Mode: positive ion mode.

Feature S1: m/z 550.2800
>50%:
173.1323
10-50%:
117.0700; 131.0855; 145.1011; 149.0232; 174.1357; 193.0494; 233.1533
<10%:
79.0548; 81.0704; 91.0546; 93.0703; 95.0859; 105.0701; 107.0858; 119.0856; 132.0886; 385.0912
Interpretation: Low-mass fragments fit 173.1323 C13H17+, 145.1011 C11H13+, 131.0855 C10H11+, 119.0856 C9H11+, 117.0700 C9H9+, 107.0858 C8H11+, 105.0701 C8H9+, 95.0859 C7H11+, 93.0703 C7H9+, 91.0546 C7H7+, 79.0548 C6H7+. Retention time: 4.7 min.

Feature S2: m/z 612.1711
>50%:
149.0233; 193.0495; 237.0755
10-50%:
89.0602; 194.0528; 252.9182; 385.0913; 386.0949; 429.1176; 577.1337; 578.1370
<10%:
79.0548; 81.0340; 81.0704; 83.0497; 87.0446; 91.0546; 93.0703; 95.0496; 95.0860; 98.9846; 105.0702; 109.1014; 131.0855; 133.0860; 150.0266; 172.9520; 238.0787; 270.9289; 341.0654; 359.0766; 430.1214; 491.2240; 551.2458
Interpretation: [M+NH4]+ of C30H26O13; a weak lead is O=C(O)c1ccc(C(=O)OCCOC(=O)c2ccc(C(=O)OCCOC(=O)c3ccc(C(=O)OCCO)cc3)cc2)cc1 or something close to it. Confidence 0.50. Retention time: 4.7 min.
Ranked candidates for C30H26O13 [M+NH4]+: O=C(O)c1ccc(C(=O)OCCOC(=O)c2ccc(C(=O)OCCOC(=O)c3ccc(C(=O)OCCO)cc3)cc2)cc1 (0.26); not listed (0.74)
Assigned peaks: m/z 79.0548 C6H7+; m/z 81.0340 C5H5O+; m/z 81.0704 C6H9+; m/z 87.0446 C4H7O2+; m/z 89.0602 C4H9O2+; m/z 91.0546 C7H7+; m/z 93.0703 C7H9+; m/z 95.0496 C6H7O+; m/z 95.0860 C7H11+; m/z 149.0233 C8H5O3+; m/z 193.0495 C10H9O4+; m/z 237.0755 C12H13O5+; m/z 341.0654 C18H13O7+; m/z 385.0913 C20H17O8+; m/z 429.1176 C22H21O9+ loss of C8H9NO4; m/z 577.1337 C30H25O12+ loss of H2O + NH3

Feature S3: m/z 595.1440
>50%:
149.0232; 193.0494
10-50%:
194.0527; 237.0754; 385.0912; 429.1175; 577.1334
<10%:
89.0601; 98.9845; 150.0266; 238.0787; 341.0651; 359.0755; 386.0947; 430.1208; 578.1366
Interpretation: Tentatively O=C(O)c1ccc(C(=O)OCCOC(=O)c2ccc(C(=O)OCCOC(=O)c3ccc(C(=O)OCCO)cc3)cc2)cc1 (C30H26O13, [M+H]+). Confidence 0.61. Retention time: 4.7 min.
Ranked candidates for C30H26O13 [M+H]+: O=C(O)c1ccc(C(=O)OCCOC(=O)c2ccc(C(=O)OCCOC(=O)c3ccc(C(=O)OCCO)cc3)cc2)cc1 (0.61); not listed (0.39)
Assigned peaks: m/z 149.0232 C8H5O3+; m/z 193.0494 C10H9O4+; m/z 237.0754 C12H13O5+; m/z 341.0651 C18H13O7+; m/z 385.0912 C20H17O8+; m/z 429.1175 C22H21O9+ loss of C8H6O4; m/z 577.1334 C30H25O12+ loss of H2O

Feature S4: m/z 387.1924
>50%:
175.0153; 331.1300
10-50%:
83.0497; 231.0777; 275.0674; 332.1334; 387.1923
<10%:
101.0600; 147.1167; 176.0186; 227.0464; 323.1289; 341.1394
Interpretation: Tentative composition C21H27N2O5+. Confidence 0.75. Retention time: 4.7 min.
Assigned peaks: m/z 83.0497 C5H7O+; m/z 101.0600 C5H9O2+; m/z 227.0464 C12H7N2O3+ loss of C9H20O2; m/z 231.0777 C12H11N2O3+ loss of C9H16O2; m/z 275.0674 C13H11N2O5+ loss of C8H16; m/z 331.1300 C17H19N2O5+ loss of C4H8; m/z 387.1923 precursor

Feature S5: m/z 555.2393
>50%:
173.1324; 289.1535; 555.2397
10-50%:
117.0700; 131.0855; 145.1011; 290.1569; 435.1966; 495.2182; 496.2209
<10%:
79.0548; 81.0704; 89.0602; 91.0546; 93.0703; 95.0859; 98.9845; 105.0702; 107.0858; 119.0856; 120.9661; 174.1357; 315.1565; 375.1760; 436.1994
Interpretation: Tentative composition C25H40NaO12+. This ion alone may not settle the call. Retention time: 4.7 min.

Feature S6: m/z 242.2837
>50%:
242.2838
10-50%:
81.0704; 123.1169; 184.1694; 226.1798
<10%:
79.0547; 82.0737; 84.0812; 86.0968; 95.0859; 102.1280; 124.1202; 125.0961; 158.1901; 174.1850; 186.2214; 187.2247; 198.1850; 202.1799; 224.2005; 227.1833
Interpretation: The ion is C16H36N+. Retention time: 4.8 min.

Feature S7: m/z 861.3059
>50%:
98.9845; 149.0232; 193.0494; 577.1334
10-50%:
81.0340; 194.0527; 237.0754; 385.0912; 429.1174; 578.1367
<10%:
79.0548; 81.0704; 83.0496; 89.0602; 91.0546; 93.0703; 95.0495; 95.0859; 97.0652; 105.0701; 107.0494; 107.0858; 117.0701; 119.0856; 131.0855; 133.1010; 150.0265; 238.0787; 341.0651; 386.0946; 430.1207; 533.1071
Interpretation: Low-mass fragments fit 131.0855 C10H11+, 105.0701 C8H9+, 95.0495 C6H7O+, 93.0703 C7H9+, 91.0546 C7H7+, 83.0496 C5H7O+, 81.0704 C6H9+, 81.0340 C5H5O+, 79.0548 C6H7+. Retention time: 4.8 min.

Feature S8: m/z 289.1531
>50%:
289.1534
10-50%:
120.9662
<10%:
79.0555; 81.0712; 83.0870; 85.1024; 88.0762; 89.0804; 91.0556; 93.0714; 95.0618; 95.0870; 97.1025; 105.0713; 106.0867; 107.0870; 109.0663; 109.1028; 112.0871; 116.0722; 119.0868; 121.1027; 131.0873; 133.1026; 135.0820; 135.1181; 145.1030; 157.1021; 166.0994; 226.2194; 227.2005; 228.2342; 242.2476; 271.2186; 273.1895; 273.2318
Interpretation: Low-mass fragments fit 106.0867 C4H12NO2+, 88.0762 C4H10NO+. Retention time: 4.8 min.

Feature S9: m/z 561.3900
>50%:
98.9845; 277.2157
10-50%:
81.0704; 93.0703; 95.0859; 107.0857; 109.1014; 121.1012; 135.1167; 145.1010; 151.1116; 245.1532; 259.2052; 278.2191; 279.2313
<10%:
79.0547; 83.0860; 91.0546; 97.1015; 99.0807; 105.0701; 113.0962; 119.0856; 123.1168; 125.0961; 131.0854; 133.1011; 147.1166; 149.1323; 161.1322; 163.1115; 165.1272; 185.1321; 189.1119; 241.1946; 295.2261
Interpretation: Low-mass fragments fit 161.1322 C12H17+, 149.1323 C11H17+, 147.1166 C11H15+, 145.1010 C11H13+, 135.1167 C10H15+, 131.0854 C10H11+, 121.1012 C9H13+, 119.0856 C9H11+, 109.1014 C8H13+, 107.0857 C8H11+, 105.0701 C8H9+, 99.0807 C6H11O+, 97.1015 C7H13+, 95.0859 C7H11+, 93.0703 C7H9+, 91.0546 C7H7+, 83.0860 C6H11+, 81.0704 C6H9+, 79.0547 C6H7+. Retention time: 4.8 min.

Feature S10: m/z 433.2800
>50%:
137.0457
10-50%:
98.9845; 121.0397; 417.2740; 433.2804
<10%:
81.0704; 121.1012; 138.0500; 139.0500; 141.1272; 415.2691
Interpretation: Tentative composition C23H37N4O4+. Confidence 0.61. Retention time: 4.8 min.
Assigned peaks: m/z 121.0397 C6H5N2O+; m/z 137.0457 C5H5N4O+; m/z 415.2691 C23H35N4O3+ loss of H2O; m/z 433.2804 precursor

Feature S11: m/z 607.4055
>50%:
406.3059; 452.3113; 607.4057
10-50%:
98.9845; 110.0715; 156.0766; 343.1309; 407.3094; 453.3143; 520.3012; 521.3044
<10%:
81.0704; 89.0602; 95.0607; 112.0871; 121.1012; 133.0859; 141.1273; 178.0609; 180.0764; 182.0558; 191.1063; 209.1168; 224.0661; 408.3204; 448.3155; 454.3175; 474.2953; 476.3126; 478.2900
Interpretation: Low-mass fragments fit 156.0766 C6H10N3O2+, 95.0607 C5H7N2+, 81.0704 C6H9+. Retention time: 4.8 min.

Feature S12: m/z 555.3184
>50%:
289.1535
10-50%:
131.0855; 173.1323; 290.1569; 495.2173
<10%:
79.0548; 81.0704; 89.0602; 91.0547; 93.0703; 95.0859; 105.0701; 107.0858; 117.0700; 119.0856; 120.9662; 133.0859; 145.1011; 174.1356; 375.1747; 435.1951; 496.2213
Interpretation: Low-mass fragments fit 173.1323 C13H17+, 145.1011 C11H13+, 131.0855 C10H11+, 117.0700 C9H9+, 95.0859 C7H11+, 89.0602 C4H9O2+. Retention time: 4.8 min.

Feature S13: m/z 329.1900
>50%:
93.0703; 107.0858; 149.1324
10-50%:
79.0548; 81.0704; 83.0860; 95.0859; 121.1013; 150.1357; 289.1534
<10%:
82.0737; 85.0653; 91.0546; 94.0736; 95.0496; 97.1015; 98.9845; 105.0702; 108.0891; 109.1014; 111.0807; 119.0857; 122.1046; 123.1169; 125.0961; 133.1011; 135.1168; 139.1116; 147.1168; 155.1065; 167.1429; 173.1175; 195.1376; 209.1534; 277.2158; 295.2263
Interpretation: Formula candidates: C24H25O+, score 0.73. Assuming C24H25O+: main product ions: 149.1324 C11H17+, 139.1116 C9H15O+, 135.1168 C10H15+, 121.1013 C9H13+, 119.0857 C9H11+, 109.1014 C8H13+, 107.0858 C8H11+, 105.0702 C8H9+, 95.0859 C7H11+, 93.0703 C7H9+, 91.0546 C7H7+, 85.0653 C5H9O+, 83.0860 C6H11+, 81.0704 C6H9+, 79.0548 C6H7+. Retention time: 4.8 min.

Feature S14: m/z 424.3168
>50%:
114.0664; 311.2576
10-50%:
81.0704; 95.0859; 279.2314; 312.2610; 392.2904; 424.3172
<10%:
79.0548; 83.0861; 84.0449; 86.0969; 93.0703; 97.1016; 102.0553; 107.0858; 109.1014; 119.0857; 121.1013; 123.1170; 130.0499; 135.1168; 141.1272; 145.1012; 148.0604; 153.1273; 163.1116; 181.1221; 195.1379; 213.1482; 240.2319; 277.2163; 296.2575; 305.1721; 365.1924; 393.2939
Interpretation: Formula candidates: C23H42N3O4+, score 0.36. Precursor loses CH4O to 392.2904. Low-mass fragments fit 135.1168 C10H15+, 130.0499 C5H8NO3+, 121.1013 C9H13+, 109.1014 C8H13+, 107.0858 C8H11+, 95.0859 C7H11+, 93.0703 C7H9+, 84.0449 C4H6NO+, 83.0861 C6H11+, 81.0704 C6H9+. Retention time: 4.8 min.

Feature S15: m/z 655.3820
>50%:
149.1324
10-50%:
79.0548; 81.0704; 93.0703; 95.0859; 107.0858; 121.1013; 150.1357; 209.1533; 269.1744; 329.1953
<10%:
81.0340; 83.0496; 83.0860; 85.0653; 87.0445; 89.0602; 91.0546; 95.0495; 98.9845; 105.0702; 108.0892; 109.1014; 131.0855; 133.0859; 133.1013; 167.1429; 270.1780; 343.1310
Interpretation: Low-mass fragments fit 149.1324 C11H17+, 121.1013 C9H13+, 107.0858 C8H11+, 95.0859 C7H11+, 93.0703 C7H9+, 91.0546 C7H7+, 89.0602 C4H9O2+, 81.0704 C6H9+, 81.0340 C5H5O+, 79.0548 C6H7+. Retention time: 4.8 min.

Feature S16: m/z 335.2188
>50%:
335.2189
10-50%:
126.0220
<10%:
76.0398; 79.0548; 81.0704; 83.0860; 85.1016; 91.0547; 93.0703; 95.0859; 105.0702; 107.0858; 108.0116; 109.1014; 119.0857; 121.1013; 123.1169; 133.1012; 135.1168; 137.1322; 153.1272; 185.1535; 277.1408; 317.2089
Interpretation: Ion C18H32NaO4+, likely [M+Na]+ of C18H32O4; structure open. Retention time: 4.8 min.

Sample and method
Sample origin: Homo sapiens
Acquired on: Q Exactive
Preparation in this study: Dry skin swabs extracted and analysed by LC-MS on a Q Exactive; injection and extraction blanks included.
Time: 14 days since placement
Clinical group: post rupture
Material: skin swab, left hip (dry swab)
Data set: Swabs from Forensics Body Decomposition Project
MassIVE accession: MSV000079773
